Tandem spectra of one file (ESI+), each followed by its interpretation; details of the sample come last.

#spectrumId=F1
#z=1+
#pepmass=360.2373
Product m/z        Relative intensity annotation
58.0660            56                 C3H8N+
58.9080            43
71.0057            31
81.0701            38                 C6H9+
88.0763            100                C4H10NO+
109.0658           48                 C7H9O+
169.0871           68                 C9H13O3+
201.1227           52
300.8544           47
326.7058           38
Annotation: Tentative composition C18H34NO6+. Confidence 0.83. Retention 498 s. CE 30.

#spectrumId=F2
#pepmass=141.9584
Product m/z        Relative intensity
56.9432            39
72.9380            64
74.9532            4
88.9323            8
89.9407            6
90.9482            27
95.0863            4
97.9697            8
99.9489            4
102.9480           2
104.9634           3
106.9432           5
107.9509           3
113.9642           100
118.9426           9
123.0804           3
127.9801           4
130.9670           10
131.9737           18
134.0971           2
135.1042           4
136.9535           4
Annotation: Reads as inorganic or metal-containing ion. Confidence 0.80. Retention 498 s. CE 30.

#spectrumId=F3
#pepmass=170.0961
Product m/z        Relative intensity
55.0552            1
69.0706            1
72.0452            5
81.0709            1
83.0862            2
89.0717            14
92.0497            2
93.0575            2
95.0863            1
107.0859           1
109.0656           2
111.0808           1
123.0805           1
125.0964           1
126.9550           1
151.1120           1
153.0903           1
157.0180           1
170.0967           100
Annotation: The ion is C12H12N+. Retention 499 s. CE 30.

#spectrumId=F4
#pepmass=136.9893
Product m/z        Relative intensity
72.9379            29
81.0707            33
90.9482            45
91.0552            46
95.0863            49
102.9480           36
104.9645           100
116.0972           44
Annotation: Probably not a sample metabolite as such: iron adduct ion, FeC2H9O3+. Confidence 0.95. Retention 499 s. CE 30.

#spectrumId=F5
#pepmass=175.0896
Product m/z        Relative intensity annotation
56.9432            2
72.9379            15
73.9382            4
74.9385            3
83.0862            4
84.9605            2
88.0222            100                C3H6NS+ (loss of C4H9NO)
90.9482            7
98.9602            7
101.0605           2
111.0810           3
113.9642           22
114.9560           25
115.9644           15
116.9719           12
117.9801           19
130.0327           89                 C5H8NOS+ (loss of C2H7N)
130.9655           2
131.9742           5
132.9671           10
133.9749           3
141.9586           7
142.9617           6
143.9592           5
159.9702           4
160.9718           4
161.9691           7
175.0892           13                 C7H15N2OS+ precursor
Annotation: [M+H]+ of C7H14N2OS; best candidate, uncertain: N,N-dimethylmorpholine-4-carbothioamide, CN(C)C(=S)N1CCOCC1. Confidence 0.54. Retention 499 s. CE 30.
Candidates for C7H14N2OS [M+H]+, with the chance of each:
N,N-dimethylmorpholine-4-carbothioamide, CN(C)C(=S)N1CCOCC1 (0.54)
something else (0.46)

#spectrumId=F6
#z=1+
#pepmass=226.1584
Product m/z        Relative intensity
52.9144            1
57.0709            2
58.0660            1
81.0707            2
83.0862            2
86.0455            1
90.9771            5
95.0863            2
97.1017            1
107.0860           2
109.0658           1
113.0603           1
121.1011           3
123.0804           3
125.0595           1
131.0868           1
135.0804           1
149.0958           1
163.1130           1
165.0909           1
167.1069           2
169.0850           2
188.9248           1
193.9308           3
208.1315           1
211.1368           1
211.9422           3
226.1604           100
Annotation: Tentative composition C16H20N+. Retention 500 s. CE 30.

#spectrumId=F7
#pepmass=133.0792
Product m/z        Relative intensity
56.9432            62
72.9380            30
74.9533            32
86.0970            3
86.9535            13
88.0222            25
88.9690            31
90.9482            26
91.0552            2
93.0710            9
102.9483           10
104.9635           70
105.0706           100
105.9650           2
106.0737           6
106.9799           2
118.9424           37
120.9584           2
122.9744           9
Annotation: Tentative composition C5H13N2S+. Some main peaks are unassigned, so the spectrum may be mixed. Retention 500 s. CE 30.

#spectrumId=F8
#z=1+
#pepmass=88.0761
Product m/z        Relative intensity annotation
56.0503            1                  C3H6N+ (loss of CH4O)
69.0707            2
70.0657            23                 C4H8N+ (loss of H2O)
72.9987            2
88.0763            100                C4H10NO+ precursor
Annotation: The ion is C4H10NO+. Confidence 0.92. Retention 501 s. CE 30.
Candidates, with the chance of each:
Diethanolamine, OCCNCCO as [M+H-H2O]+ (0.28)
1,2-dimethylaziridin-2-ol, CN1CC1(C)O as [M+H]+ (0.05)
2-(1-Aziridinyl)ethanol, OCCN1CC1 as [M+H]+ (0.04)
something else (0.63)

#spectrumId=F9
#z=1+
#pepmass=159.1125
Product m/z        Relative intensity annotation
56.9431            2
70.0294            4
72.0452            100                C3H6NO+ (loss of C4H9NO)
72.9379            20
73.0485            2
81.0706            3
84.9604            4
86.0971            3
88.9328            3
89.9406            2
90.9482            8
95.0864            3
97.9694            4
102.0915           9                  C5H12NO+ (loss of C2H3NO)
104.9636           3
113.0603           2
114.0554           50                 C5H8NO2+ (loss of C2H7N)
127.9801           11
130.9661           4
131.9738           8
141.9584           5
145.9905           7
148.9770           3
159.1137           33                 C7H15N2O2+ precursor
Annotation: [M+H]+ of C7H14N2O2; best candidate, uncertain: N,N-dimethylmorpholine-4-carboxamide, CN(C)C(=O)N1CCOCC1. Confidence 0.54. Retention 501 s. CE 30.
Candidates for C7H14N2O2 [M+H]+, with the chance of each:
N,N-dimethylmorpholine-4-carboxamide, CN(C)C(=O)N1CCOCC1 (0.54)
something else (0.46)

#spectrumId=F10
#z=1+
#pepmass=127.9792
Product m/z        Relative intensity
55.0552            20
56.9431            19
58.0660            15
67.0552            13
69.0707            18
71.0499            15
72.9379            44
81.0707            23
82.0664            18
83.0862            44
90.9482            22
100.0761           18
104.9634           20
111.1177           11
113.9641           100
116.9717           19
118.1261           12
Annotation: Probably not a sample metabolite as such: iron adduct ion, FeC3H6NO+. Confidence 0.94. Retention 501 s. CE 30.

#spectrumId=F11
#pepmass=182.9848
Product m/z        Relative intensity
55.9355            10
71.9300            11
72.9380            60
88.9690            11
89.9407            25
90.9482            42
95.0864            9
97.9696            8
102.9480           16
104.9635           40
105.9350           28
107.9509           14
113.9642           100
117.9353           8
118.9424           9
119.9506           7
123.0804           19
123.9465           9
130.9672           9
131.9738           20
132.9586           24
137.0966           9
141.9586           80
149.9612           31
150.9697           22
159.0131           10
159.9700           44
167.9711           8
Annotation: Reads as inorganic or metal-containing ion. Confidence 0.80. Retention 501 s. CE 30.

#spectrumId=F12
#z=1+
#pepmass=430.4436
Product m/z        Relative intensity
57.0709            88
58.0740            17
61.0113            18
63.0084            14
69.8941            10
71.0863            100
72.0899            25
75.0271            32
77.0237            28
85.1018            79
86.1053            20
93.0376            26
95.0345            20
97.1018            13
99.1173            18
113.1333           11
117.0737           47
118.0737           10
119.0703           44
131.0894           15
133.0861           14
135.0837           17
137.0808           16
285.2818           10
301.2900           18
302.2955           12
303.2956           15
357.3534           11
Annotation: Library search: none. No confident formula. By mass alone: 119.0703 C5H11O3+, 113.1333 C8H17+, 99.1173 C7H15+, 97.1018 C7H13+, 85.1018 C6H13+, 77.0237 C2H5O3+, 71.0863 C5H11+. Retention 502 s. CE 30.

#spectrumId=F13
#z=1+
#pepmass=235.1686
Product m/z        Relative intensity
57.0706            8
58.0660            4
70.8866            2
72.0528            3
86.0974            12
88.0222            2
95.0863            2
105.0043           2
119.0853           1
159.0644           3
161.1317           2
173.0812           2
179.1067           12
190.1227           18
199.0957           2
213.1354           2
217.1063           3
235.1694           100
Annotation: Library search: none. No confident formula. Precursor loses C4H8 to 179.1067. By mass alone: 119.0853 C9H11+, 95.0863 C7H11+, 86.0974 C5H12N+, 58.0660 C3H8N+, 57.0706 C4H9+. Possible markers: 86.0974 (leucine or isoleucine immonium). Retention 502 s. CE 30.

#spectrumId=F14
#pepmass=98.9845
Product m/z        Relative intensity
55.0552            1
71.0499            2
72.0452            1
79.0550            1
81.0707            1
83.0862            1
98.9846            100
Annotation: Tentative composition C2H4KO2+. Possibly formed in the source. Retention 503 s. CE 30.

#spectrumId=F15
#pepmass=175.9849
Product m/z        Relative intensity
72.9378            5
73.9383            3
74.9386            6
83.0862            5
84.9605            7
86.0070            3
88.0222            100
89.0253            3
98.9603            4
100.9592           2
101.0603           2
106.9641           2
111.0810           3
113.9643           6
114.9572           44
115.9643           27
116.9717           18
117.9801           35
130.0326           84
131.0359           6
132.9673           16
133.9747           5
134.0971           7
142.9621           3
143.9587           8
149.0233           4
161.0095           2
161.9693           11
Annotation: Reads as inorganic or metal-containing ion. This scan alone may not settle the call. Confidence 0.78. Retention 503 s. CE 30.

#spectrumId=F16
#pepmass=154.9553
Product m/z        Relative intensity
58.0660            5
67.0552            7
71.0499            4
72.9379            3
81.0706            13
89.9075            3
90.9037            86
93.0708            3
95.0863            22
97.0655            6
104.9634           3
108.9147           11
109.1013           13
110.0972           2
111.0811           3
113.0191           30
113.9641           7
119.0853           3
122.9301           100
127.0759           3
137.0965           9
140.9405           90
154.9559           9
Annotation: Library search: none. No confident formula. Precursor loses CH4O to 122.9301, C2H6O to 108.9147. Retention 503 s. CE 30.

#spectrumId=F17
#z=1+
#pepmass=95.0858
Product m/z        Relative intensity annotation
55.0552            20                 C4H7+ (loss of C3H4)
67.0551            89                 C5H7+ (loss of C2H4)
69.9773            56
76.8911            10
93.0708            10
95.0863            100                C7H11+ precursor
Annotation: Tentative composition C7H11+. Confidence 0.66. Retention 504 s. CE 30.

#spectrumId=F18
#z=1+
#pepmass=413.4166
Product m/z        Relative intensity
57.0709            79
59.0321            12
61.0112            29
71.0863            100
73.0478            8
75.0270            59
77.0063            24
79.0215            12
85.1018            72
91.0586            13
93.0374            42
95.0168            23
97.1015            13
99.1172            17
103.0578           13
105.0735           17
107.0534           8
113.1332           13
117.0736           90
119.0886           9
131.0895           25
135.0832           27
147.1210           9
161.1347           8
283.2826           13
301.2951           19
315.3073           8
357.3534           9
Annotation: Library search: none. No confident formula. By mass alone: 113.1332 C8H17+, 99.1172 C7H15+, 97.1015 C7H13+, 85.1018 C6H13+, 71.0863 C5H11+. Retention 504 s. CE 30.

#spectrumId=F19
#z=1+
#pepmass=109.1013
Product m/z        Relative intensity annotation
67.0553            100                C5H7+ (loss of C3H6)
77.1013            8
79.0550            16                 C6H7+ (loss of C2H6)
81.0707            41                 C6H9+ (loss of C2H4)
82.0657            8
109.1015           96                 C8H13+ precursor
Annotation: The ion is C8H13+. This scan alone may not settle the call. Confidence 0.98. Retention 505 s. CE 30.

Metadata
Species: Homo sapiens
Instrument: Agilent 6545 QTOF
Extract: 80% methanol
Material: breast cancer cells
Genotype: KDM2B knockdown (shKDM2B)
Strain: MDA-MB-231
Run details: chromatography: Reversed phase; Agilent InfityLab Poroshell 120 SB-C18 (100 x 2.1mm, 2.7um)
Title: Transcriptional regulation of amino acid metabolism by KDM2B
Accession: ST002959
